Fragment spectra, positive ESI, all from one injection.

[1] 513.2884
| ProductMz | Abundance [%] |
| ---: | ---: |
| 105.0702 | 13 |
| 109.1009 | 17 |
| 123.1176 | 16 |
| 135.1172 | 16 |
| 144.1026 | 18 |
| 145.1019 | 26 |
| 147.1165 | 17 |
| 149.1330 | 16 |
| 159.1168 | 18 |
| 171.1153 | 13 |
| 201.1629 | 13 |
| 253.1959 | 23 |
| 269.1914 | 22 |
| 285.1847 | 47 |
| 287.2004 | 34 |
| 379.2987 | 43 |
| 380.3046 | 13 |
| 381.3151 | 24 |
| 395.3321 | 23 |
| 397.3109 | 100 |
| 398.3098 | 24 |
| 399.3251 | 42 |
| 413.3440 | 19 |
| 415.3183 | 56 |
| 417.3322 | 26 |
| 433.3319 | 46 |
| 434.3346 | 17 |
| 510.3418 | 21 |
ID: The ion is C27H45O7S+. tR 6.0 min.

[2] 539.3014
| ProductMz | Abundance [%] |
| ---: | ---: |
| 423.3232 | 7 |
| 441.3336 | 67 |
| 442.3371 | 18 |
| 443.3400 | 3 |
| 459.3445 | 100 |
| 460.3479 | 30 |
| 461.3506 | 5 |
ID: C27H48NaO7S+; most likely C27H48O7S as [M+Na]+. No structure assigned. tR 6.2 min.
Peak assignments: 459.3445 C27H48NaO4+; 441.3336 C27H46NaO3+

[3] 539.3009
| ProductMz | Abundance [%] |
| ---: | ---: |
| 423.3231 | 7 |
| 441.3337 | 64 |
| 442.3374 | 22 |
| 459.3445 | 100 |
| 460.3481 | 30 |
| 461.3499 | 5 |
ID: C27H48NaO7S+; most likely C27H48O7S as [M+Na]+. No structure assigned. tR 6.2 min.
Peak assignments: 459.3445 C27H48NaO4+; 441.3337 C27H46NaO3+

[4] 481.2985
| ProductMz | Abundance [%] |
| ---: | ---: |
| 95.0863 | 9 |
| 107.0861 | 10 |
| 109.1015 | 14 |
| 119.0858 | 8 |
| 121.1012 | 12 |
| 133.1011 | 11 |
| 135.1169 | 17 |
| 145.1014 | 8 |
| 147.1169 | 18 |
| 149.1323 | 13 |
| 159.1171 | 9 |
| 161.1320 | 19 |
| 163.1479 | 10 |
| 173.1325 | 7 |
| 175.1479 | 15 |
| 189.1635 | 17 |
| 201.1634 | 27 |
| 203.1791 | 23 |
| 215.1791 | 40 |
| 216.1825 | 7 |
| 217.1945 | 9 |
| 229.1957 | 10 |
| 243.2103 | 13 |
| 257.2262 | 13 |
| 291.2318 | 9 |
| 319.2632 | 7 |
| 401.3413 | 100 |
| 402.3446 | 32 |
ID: C27H45O5S+; most likely C27H48O7S as [M+H-2H2O]+. No structure assigned. tR 6.1 min.
Peak assignments: 401.3413 C27H45O2+; 319.2632 C21H35O2+; 291.2318 C19H31O2+; 257.2262 C19H29+; 243.2103 C18H27+; 229.1957 C17H25+; 217.1945 C16H25+; 215.1791 C16H23+; 203.1791 C15H23+; 201.1634 C15H21+; 189.1635 C14H21+; 175.1479 C13H19+; 173.1325 C13H17+; 163.1479 C12H19+; 161.1320 C12H17+; 159.1171 C12H15+; 149.1323 C11H17+; 147.1169 C11H15+; 145.1014 C11H13+; 135.1169 C10H15+; 133.1011 C10H13+; 121.1012 C9H13+; 119.0858 C9H11+; 109.1015 C8H13+; 107.0861 C8H11+; 95.0863 C7H11+

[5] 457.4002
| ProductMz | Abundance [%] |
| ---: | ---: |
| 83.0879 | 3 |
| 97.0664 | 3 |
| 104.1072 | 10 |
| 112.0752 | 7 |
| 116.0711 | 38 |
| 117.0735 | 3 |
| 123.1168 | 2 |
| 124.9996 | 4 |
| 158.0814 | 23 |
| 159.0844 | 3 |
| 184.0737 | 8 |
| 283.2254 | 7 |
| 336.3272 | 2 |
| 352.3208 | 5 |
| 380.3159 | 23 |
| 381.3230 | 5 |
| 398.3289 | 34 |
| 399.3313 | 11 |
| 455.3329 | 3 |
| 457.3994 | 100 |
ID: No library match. Formula: undetermined. Fragments with one fitting formula: 158.0814 C7H12NO3+, 123.1168 C9H15+, 116.0711 C5H10NO2+, 104.1072 C5H14NO+. tR 6.2 min.

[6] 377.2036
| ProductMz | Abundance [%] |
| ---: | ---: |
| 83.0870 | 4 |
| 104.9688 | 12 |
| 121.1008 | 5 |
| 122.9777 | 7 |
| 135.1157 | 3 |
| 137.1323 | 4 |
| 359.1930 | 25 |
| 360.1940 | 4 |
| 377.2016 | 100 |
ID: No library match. Formula: undetermined. Mass differences fit H2O to 359.1930. Fragments with one fitting formula: 137.1323 C10H17+, 121.1008 C9H13+. tR 5.5 min.

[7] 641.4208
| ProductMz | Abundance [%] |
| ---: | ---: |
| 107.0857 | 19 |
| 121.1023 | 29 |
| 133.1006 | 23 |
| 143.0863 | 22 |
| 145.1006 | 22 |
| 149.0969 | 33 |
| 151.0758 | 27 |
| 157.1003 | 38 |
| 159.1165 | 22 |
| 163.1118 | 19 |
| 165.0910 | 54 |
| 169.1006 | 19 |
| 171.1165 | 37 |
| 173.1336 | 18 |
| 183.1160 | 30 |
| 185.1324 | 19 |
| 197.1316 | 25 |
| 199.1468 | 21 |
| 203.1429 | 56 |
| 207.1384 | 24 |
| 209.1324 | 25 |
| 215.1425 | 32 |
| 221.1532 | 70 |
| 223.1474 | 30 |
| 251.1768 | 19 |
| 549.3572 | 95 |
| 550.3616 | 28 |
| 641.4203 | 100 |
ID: The ion is C42H57O5+. tR 6.6 min.
Peak assignments: 641.4203 C42H57O5+ precursor; 549.3572 C35H49O5+; 223.1474 C17H19+; 221.1532 C14H21O2+; 215.1425 C15H19O+; 209.1324 C16H17+; 207.1384 C13H19O2+; 203.1429 C14H19O+; 197.1316 C15H17+; 185.1324 C14H17+; 183.1160 C14H15+; 171.1165 C13H15+; 169.1006 C13H13+; 165.0910 C10H13O2+; 163.1118 C11H15O+; 159.1165 C12H15+; 157.1003 C12H13+; 151.0758 C9H11O2+; 149.0969 C10H13O+; 145.1006 C11H13+; 143.0863 C11H11+; 133.1006 C10H13+; 107.0857 C8H11+
Ranked candidates for C42H58O6 [M+H-H2O]+: 23% Fucoxanthin, CC(=O)OC1CC(C)(C)C(=C=CC(C)=CC=CC(C)=CC=CC=C(C)C=CC=C(C)C(=O)CC23OC2(C)CC(O)CC3(C)C)C(C)(O)C1; 77% not listed

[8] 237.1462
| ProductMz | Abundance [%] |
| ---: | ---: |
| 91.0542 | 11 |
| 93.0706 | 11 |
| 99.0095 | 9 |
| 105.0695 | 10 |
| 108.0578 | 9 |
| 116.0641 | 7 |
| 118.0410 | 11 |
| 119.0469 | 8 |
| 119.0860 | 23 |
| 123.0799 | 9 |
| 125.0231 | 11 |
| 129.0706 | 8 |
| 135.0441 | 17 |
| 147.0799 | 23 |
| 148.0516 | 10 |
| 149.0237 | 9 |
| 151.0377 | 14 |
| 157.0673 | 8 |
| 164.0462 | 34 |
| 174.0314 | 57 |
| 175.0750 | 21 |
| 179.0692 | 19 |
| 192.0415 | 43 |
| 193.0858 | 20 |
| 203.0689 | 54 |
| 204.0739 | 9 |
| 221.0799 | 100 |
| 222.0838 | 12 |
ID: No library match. Formula: undetermined. Fragments with one fitting formula: 147.0799 C10H11O+, 105.0695 C8H9+. tR 5.5 min.

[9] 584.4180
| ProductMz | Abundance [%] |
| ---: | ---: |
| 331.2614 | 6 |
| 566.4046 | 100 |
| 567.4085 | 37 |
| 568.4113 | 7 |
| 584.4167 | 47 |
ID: C32H58NO8+; most likely C32H57NO8 as [M+H]+. No structure assigned. tR 5.5 min.
Peak assignments: 584.4167 C32H58NO8+ precursor; 566.4046 C32H56NO7+

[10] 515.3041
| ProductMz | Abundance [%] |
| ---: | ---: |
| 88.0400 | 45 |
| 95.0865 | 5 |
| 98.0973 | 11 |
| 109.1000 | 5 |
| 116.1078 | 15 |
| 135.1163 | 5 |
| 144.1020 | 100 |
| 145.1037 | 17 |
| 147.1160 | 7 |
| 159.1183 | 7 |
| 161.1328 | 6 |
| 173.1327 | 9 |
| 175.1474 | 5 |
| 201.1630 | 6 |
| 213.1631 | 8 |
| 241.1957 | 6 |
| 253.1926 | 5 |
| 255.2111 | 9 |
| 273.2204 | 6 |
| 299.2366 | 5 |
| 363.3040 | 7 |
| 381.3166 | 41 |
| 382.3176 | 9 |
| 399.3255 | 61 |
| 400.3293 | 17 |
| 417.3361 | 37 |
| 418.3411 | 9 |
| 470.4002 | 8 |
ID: The ion is C27H47O7S+. Much of the strong signal is not assigned to this ion. tR 5.9 min.

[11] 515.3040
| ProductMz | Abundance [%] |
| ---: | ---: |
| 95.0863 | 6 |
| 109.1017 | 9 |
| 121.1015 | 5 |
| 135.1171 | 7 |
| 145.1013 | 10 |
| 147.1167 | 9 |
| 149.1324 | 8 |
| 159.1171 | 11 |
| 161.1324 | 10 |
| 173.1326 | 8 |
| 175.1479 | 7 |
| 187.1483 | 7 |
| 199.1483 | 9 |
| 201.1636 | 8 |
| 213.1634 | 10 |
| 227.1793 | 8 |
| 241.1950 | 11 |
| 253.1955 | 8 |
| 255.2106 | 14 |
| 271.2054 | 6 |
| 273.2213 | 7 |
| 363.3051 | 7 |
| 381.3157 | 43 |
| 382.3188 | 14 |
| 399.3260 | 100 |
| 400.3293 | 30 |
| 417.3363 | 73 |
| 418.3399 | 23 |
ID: The ion is C27H47O7S+. tR 5.8 min.

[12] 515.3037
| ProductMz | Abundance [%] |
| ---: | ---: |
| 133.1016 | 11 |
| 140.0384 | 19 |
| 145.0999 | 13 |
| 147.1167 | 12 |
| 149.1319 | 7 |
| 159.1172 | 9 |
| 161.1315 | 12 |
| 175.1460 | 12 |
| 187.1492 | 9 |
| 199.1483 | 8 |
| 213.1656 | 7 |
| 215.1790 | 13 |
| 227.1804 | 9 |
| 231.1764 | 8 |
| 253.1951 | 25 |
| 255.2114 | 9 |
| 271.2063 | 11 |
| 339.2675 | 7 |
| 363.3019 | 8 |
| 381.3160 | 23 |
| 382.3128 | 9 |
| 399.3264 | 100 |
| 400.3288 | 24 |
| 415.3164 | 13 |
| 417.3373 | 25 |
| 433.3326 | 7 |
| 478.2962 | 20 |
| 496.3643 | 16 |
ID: The ion is C27H47O7S+. A better scan would help confirm this. tR 5.6 min.

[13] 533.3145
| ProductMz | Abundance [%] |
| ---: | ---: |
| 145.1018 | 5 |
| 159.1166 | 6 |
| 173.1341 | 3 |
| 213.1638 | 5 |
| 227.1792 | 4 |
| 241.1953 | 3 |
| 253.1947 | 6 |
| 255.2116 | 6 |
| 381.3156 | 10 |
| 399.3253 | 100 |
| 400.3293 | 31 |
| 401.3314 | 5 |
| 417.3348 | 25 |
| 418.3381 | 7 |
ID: The ion is C27H49O8S+. tR 5.6 min.

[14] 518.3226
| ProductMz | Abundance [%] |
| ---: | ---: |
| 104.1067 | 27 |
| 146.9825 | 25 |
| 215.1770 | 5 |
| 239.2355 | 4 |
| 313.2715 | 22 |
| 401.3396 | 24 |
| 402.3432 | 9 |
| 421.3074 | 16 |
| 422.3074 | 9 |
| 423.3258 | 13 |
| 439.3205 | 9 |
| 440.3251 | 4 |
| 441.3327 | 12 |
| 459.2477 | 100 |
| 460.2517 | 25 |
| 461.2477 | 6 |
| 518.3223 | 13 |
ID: Tentatively the lipid LPC 16:0 (C24H50NO7P, [M+Na]+). tR 6.6 min.
Peak assignments: 518.3223 C24H50NNaO7P+ precursor; 459.2477 C21H41NaO7P+; 441.3327 C22H50O6P+; 421.3074 C22H46O5P+; 146.9825 C2H5NaO4P+; 104.1067 C5H14NO+

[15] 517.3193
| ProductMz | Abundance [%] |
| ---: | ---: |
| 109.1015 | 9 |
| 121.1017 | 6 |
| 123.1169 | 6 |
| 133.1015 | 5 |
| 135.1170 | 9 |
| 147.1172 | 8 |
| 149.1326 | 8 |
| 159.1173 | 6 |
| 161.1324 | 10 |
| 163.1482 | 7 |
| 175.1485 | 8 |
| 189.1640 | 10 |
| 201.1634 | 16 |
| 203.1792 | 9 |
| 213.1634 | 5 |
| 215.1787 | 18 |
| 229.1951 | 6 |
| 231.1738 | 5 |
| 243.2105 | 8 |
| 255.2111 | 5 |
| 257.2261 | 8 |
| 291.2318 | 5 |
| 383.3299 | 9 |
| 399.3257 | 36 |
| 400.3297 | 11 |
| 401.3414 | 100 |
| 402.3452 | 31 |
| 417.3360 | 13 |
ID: C27H49O7S+; most likely C27H48O7S as [M+H]+. No structure assigned. tR 6.3 min.

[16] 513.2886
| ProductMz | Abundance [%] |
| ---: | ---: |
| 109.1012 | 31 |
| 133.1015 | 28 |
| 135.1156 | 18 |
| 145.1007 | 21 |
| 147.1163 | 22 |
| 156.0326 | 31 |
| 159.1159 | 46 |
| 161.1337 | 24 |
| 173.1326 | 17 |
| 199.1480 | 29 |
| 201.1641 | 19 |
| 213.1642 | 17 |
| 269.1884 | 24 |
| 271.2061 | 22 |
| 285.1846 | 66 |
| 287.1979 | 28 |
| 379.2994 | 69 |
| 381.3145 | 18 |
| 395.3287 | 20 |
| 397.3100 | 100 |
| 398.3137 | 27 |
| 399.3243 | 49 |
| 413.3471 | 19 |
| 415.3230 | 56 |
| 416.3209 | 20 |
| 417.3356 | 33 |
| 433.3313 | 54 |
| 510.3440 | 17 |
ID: The ion is C27H45O7S+. tR 6.0 min.

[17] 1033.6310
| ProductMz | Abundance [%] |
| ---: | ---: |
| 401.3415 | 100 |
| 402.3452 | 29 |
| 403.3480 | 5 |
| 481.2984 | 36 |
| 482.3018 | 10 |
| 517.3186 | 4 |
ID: Tentative composition C54H97O14S2+. tR 6.2 min.
Peak assignments: 481.2984 C27H45O5S+; 401.3415 C27H45O2+

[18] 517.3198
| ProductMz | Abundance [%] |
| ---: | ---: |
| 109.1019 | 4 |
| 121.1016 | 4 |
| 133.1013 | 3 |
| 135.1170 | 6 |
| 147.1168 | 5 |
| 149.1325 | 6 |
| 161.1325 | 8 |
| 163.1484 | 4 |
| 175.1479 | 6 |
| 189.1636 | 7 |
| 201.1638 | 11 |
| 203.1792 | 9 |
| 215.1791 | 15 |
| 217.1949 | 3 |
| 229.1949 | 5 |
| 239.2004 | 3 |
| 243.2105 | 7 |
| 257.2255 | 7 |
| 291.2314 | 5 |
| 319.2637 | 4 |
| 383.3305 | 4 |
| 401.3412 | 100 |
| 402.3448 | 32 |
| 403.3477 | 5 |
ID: C27H49O7S+; most likely C27H48O7S as [M+H]+. No structure assigned. tR 6.2 min.

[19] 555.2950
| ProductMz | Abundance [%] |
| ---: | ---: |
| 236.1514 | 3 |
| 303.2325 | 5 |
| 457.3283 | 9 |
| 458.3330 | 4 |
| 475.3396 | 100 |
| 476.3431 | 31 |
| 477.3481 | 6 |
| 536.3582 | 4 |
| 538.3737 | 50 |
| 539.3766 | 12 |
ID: Tentatively 5b-Cyprinol sulfate, CC(CCCC(CO)COS(=O)(=O)O)C1CCC2C3C(O)CC4CC(O)CCC4(C)C3CC(O)C12C or a related isomer (C27H48O8S, [M+Na]+). Likely class: Steroids and steroid derivatives. tR 5.6 min.
Peak assignments: 475.3396 C27H48NaO5+; 457.3283 C27H46NaO4+; 303.2325 C20H31O2+

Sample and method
Sample origin: Kyphosus hawaiiensis
MS platform: maXis
Preparation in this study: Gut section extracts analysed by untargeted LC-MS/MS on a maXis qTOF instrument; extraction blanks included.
Sample metadata: material: gut (foregut or midgut); setting: farmed; treatment: mixed Sargassum and Gracilaria diet
Title: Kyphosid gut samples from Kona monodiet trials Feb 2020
Tags: fish, seaweed, digestion, metabolomics
